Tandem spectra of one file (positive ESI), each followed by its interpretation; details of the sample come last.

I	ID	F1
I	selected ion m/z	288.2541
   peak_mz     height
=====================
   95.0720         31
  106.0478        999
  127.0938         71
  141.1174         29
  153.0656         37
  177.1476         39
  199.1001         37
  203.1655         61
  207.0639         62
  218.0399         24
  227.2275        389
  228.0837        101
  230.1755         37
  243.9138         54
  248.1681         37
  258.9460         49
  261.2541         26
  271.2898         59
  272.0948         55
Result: Best ion formula, uncertain: C16H34NO3+. A better scan would help confirm this. Much of the strong signal is not assigned to this ion. Observed at 46 s.

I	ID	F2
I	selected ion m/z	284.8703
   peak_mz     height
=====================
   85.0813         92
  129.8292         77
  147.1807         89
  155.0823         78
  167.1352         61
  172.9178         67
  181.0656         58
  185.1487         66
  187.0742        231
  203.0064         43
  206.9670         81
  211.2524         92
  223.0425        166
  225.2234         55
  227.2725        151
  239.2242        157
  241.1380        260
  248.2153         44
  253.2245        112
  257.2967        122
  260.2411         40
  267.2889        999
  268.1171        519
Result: Reads as inorganic or metal-containing ion. A better scan would help confirm this. (p = 0.78). Observed at 91 s.

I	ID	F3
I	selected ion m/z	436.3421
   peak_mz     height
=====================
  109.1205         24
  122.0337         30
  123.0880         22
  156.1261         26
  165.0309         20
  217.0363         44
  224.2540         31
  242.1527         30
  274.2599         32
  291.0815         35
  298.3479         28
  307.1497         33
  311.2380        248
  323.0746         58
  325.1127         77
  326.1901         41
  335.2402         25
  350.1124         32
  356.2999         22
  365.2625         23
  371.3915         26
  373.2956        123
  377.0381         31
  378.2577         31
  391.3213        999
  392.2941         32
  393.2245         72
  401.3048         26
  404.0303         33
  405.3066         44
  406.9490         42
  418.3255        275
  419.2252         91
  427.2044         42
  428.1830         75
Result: Best ion formula, uncertain: C26H46NO4+. (p = 0.90). Observed at 158 s.
Peak formulas, by exact mass: m/z 391.3213 C25H43O3+ (loss of CH3NO)

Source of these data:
Organism: Homo sapiens
MS platform: LTQ Orbitrap Velos
Preparation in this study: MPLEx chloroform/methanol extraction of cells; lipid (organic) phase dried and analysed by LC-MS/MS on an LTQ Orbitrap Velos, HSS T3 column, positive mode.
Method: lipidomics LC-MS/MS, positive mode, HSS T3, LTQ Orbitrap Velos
Material: primary lung fibroblasts
Time: 0 h
Treatment: icMERS-CoV infection
Study: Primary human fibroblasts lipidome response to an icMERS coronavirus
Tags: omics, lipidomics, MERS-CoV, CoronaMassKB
